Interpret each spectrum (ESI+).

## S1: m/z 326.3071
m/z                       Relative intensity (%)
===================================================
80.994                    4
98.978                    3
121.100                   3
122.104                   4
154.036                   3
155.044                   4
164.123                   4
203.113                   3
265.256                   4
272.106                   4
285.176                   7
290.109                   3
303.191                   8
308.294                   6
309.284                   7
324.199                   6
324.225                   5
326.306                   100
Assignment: Best ion formula, uncertain: C20H40NO2+. It comes off at 6.8 min.

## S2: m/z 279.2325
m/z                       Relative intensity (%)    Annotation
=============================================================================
81.070                    46                        C6H9+
83.084                    10
95.085                    35                        C7H11+
96.090                    5
97.100                    8                         C7H13+
109.101                   34                        C8H13+
110.104                   12
123.116                   47                        C9H15+
137.133                   19                        C10H17+
138.135                   5
149.130                   7
163.153                   5
195.138                   10                        C12H19O2+
209.150                   8
223.170                   8                         C14H23O2+
243.212                   10                        C18H27+
261.218                   7
279.234                   100                       C18H31O2+ (precursor)
Assignment: Ion formula C18H31O2+; adduct and structure open. This scan alone may not settle the call. It comes off at 6.8 min.

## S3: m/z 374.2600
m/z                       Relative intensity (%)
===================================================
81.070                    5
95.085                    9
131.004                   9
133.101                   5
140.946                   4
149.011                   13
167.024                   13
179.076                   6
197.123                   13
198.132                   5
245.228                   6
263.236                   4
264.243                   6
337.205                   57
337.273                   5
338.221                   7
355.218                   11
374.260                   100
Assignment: Fragments with one fitting formula: 81.070 C6H9+. It comes off at 6.8 min.

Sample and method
Organism: Homo sapiens
MS platform: impact
Study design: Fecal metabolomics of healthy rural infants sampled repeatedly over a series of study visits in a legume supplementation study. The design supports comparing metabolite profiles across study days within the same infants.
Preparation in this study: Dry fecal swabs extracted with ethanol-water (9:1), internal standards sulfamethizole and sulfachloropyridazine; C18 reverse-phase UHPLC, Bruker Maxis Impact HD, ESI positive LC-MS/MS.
Sample: method: C18 reverse phase, ESI positive, Maxis Impact HD; material: feces; extract: ethanol-water (9:1); time: day 12; clinical group: healthy
Dataset: Malawi Legume Study
Tags: Stool, metabolomics
